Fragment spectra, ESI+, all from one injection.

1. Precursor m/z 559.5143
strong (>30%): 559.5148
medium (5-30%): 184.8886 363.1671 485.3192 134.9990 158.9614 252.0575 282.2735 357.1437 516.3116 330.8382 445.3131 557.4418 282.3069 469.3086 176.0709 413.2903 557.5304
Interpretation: Best ion formula, uncertain: C34H68N2NaO2+. Another ion of the same compound would help confirm this. Much of the strong signal is not assigned to this ion. tR 10.4 min.

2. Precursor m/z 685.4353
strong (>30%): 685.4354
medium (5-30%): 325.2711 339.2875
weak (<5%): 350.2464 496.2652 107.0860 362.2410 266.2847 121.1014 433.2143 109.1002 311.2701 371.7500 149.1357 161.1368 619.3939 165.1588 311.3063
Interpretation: Small ions: 121.1014 C9H13+, 107.0860 C8H11+. tR 9.5 min.

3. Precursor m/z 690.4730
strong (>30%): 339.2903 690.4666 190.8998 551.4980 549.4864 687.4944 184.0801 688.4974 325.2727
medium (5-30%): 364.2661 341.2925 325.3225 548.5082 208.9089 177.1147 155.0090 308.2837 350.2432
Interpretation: Unassigned. tR 10.2 min.

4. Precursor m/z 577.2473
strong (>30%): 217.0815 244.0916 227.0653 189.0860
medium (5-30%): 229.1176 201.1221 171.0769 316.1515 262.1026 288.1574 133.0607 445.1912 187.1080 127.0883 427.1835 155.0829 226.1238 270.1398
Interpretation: Ion C22H37N6O12+, likely [M+H]+ of C22H36N6O12; structure open. Class: Carboxylic acids and derivatives. tR 0.6 min.
Peak formulas, by exact mass: 288.1574: C17H22NO3+; 270.1398: C7H20N5O6+; 262.1026: C9H16N3O6+; 244.0916: C9H14N3O5+; 226.1238: C15H16NO+; 201.1221: C9H17N2O3+; 189.0860: C7H13N2O4+; 187.1080: C8H15N2O3+; 171.0769: C7H11N2O3+; 133.0607: C4H9N2O3+

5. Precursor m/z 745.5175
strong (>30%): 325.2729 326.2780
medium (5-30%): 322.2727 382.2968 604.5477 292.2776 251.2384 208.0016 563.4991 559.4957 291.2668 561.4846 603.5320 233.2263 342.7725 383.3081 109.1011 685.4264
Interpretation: Small ions: 109.1011 C8H13+. tR 9.2 min.

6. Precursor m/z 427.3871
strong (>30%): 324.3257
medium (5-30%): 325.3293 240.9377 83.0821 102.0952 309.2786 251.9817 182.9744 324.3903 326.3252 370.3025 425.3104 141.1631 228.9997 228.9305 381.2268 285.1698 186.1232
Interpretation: Ion C25H51N2O3+, likely [M+H]+ of C25H50N2O3; structure open. A better scan would help confirm this. tR 7.4 min.
Peak formulas, by exact mass: 324.3257: C21H42NO+; 309.2786: C20H37O2+; 141.1631: C10H21+
Candidates for C25H50N2O3 [M+H]+, with the chance of each: carboxymethyl-dimethyl-[3-(octadecanoylamino)propyl]azanium, CCCCCCCCCCCCCCCCCC(=O)NCCC[N+](C)(C)CC(=O)[O-] (0.32); CC(C)CCCCCCCCCCCCCCC(=O)NCCC[N+](C)(C)CC(=O)[O-] (0.06); none of these (0.62)

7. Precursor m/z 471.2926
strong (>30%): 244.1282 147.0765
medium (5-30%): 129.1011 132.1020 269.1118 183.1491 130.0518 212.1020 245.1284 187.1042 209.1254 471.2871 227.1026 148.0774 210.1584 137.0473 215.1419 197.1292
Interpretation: Ion C21H39N6O6+, likely [M+H]+ of C21H38N6O6; structure open. A better scan would help confirm this. tR 0.5 min.
Peak formulas, by exact mass: 471.2871: C21H39N6O6+ (precursor); 269.1118: C12H17N2O5+; 245.1284: C14H17N2O2+; 244.1282: C10H18N3O4+; 215.1419: C15H19O+; 212.1020: C9H14N3O3+; 210.1584: C11H20N3O+; 197.1292: C10H17N2O2+; 183.1491: C10H19N2O+; 147.0765: C5H11N2O3+; 132.1020: C6H14NO2+; 129.1011: C6H13N2O+
Candidates for C21H38N6O6 [M+H]+, with the chance of each: CC(C)C(NC(=O)C(N)CCCCN)C(=O)N1CCCC1C(=O)NC(CCC(N)=O)C(=O)O (in silico) (0.16); none of these (0.84)

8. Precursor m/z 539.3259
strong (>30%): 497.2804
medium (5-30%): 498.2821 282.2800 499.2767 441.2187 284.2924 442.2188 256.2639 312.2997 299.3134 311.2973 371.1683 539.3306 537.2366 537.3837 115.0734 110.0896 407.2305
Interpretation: Ion C31H49NaO4P+, likely [M+Na]+ of C31H49O4P; structure open. Class: Organic phosphoric acids and derivatives. Another ion of the same compound would help confirm this. tR 10.4 min.
Peak formulas, by exact mass: 539.3306: C31H49NaO4P+ (precursor); 497.2804: C28H43NaO4P+ loss of C3H6; 441.2187: C24H35NaO4P+ loss of C7H14

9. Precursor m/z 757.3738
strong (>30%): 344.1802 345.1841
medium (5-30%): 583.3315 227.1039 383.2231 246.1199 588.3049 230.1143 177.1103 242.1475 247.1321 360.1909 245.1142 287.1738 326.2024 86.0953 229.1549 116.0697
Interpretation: Small ions: 116.0697 C5H10NO2+, 86.0953 C5H12N+. tR 4.9 min.

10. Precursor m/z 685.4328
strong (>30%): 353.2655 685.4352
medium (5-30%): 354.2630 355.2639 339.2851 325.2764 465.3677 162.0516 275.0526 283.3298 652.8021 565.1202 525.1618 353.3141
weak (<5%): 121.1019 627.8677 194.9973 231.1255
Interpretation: Best ion formula, uncertain: C42H63NaO4P+. Another ion of the same compound would help confirm this. tR 8.5 min.

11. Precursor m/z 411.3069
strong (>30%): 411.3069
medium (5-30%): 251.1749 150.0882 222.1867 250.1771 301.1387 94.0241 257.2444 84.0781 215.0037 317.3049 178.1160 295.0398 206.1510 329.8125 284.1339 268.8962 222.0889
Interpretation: Best ion formula, uncertain: C22H44NaO5+. Another ion of the same compound would help confirm this. tR 8.9 min.

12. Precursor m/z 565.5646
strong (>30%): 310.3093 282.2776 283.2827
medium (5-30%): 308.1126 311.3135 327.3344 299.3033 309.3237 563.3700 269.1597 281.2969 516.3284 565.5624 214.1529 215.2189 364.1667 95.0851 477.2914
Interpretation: Best ion formula, uncertain: C36H73N2O2+. tR 10.4 min.
Peak formulas, by exact mass: 565.5624: C36H73N2O2+ (precursor); 327.3344: C20H43N2O+; 310.3093: C20H40NO+; 309.3237: C20H41N2+; 299.3033: C18H39N2O+; 282.2776: C18H36NO+; 95.0851: C7H11+
Candidates for C36H72N2O2 [M+H]+, with the chance of each: N-[2-(hexadecanoylamino)ethyl]octadecanamide, CCCCCCCCCCCCCCCCCC(=O)NCCNC(=O)CCCCCCCCCCCCCCC (0.23); N-[4-(hexadecanoylamino)butyl]hexadecanamide, CCCCCCCCCCCCCCCC(=O)NCCCCNC(=O)CCCCCCCCCCCCCCC (0.09); none of these (0.68)

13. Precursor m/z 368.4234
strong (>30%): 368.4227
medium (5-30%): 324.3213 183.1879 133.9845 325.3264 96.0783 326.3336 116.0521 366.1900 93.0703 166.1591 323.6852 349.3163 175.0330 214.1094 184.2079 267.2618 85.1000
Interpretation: Best ion formula, uncertain: C25H54N+. A better scan would help confirm this. tR 10.3 min.

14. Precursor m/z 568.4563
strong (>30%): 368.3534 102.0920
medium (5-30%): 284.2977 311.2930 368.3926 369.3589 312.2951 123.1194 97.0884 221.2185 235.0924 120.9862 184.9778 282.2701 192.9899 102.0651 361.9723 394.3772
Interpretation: Best ion formula, uncertain: C33H62NO6+. tR 8.5 min.

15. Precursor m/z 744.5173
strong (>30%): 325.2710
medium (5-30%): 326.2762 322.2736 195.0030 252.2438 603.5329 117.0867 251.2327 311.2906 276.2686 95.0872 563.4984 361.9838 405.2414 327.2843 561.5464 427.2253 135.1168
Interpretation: Best ion formula, uncertain: C40H75NO9P+. Class: Glycerophospholipids. tR 9.6 min.
Peak formulas, by exact mass: 603.5329: C39H71O4+; 563.4984: C36H67O4+; 427.2253: C22H36O6P+; 325.2710: C20H37O3+; 322.2736: C20H36NO2+; 276.2686: C19H34N+; 135.1168: C10H15+

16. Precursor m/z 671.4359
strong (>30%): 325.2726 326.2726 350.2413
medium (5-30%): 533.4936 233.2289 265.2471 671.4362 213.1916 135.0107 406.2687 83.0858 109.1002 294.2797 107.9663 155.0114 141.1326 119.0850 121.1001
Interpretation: Small ions: 119.0850 C9H11+, 83.0858 C6H11+. tR 8.7 min.

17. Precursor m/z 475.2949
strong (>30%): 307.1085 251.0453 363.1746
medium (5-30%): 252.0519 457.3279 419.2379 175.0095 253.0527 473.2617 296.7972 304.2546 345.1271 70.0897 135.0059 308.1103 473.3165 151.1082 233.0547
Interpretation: Best ion formula, uncertain: C28H44O4P+. tR 8.2 min.

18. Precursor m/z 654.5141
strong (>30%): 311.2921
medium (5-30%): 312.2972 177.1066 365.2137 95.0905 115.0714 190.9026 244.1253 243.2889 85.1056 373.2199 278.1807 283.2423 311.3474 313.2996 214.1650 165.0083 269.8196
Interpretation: Ion C34H72NO10+, likely [M+NH4]+ of C34H68O10; structure open. tR 9.5 min.
Peak formulas, by exact mass: 311.2921: C20H39O2+; 283.2423: C21H31+
Candidates for C34H68O10 [M+NH4]+, with the chance of each: CCCCCCCCCCCCCCCCCC(=O)OCCOCCOCCOCCOCCOCCOCCOCCO (0.48); CC(C)CCCCCCCCCCCCCCC(=O)OCCOCCOCCOCCOCCOCCOCCOCCO (0.04); none of these (0.48)

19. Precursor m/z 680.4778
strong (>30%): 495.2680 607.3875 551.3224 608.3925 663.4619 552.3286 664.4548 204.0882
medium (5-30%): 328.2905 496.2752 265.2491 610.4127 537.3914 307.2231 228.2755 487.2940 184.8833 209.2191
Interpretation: Best ion formula, uncertain: C42H67NO4P+. tR 9.0 min.

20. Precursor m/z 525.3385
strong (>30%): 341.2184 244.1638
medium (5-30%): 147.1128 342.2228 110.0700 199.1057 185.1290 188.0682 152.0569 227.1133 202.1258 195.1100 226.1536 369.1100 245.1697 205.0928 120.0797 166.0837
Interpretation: Not annotated. tR 0.8 min.

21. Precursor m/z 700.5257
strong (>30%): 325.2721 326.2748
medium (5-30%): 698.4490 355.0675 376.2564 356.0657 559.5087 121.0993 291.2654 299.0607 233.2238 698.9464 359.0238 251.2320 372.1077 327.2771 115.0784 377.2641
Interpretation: Best ion formula, uncertain: C39H75NO7P+. Class: Glycerophospholipids. tR 10.1 min.
Peak formulas, by exact mass: 559.5087: C37H67O3+; 325.2721: C20H37O3+; 291.2654: C20H35O+; 233.2238: C17H29+

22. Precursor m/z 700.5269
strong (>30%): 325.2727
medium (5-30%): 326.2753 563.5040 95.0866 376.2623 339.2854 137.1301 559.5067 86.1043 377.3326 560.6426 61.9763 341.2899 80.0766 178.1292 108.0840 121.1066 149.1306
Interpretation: Best ion formula, uncertain: C39H75NO7P+. Class: Glycerophospholipids. tR 9.0 min.
Peak formulas, by exact mass: 563.5040: C36H67O4+; 559.5067: C37H67O3+; 339.2854: C21H39O3+; 325.2727: C20H37O3+; 149.1306: C11H17+

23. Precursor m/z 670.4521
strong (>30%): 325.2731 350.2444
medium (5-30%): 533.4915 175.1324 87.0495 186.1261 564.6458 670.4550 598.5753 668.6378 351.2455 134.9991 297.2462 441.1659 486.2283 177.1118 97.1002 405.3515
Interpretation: Small ions: 97.1002 C7H13+. tR 8.8 min.

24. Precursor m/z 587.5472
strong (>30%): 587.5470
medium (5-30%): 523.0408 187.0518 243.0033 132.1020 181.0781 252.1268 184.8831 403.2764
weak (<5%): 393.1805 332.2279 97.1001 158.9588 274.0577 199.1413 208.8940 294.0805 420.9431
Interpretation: Best ion formula, uncertain: C36H72N2NaO2+. Another ion of the same compound would help confirm this. tR 10.3 min.

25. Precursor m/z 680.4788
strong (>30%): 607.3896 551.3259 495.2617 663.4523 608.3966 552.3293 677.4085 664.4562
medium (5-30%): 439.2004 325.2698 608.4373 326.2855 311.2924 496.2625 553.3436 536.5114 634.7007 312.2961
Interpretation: Best ion formula, uncertain: C42H67NO4P+. tR 9.5 min.

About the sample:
Organism listed for the study: Homo sapiens
Acquired on: maXis
Preparation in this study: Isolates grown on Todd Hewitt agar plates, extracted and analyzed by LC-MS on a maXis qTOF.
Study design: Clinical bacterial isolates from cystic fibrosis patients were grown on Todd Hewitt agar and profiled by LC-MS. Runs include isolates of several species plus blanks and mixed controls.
Medium: Todd Hewitt agar
Material: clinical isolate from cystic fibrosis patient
Data set: CF Strains Todd Hewitt Agar
